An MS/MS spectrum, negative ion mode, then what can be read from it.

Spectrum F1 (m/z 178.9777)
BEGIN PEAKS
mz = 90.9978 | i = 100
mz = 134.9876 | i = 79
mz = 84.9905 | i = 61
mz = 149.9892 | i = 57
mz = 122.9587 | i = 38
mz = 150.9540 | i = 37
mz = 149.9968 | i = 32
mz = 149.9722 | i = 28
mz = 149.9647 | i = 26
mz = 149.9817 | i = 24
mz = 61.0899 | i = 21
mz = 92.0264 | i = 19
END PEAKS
Likely inorganic or metal-containing ion. A better scan would help confirm this. Estimated probability 0.78. The spectrum may be mixed. It comes off at 829 s. Collision energy 35.

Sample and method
Organism or sample type: Homo sapiens
Mass spectrometer: Thermo Fusion Tribrid Orbitrap
Study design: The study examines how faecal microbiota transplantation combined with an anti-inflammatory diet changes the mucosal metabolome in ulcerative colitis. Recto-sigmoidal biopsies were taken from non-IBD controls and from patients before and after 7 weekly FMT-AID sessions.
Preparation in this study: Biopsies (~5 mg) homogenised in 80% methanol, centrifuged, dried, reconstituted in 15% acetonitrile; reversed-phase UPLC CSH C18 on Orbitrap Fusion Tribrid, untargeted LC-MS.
Treatment: before FMT-AID
Material: colon biopsy
Clinical group: ulcerative colitis
This injection: chromatography: Reversed phase; ACQUITY UPLC CSH C18 (100 x 1 mm, 1.7 um)
Project: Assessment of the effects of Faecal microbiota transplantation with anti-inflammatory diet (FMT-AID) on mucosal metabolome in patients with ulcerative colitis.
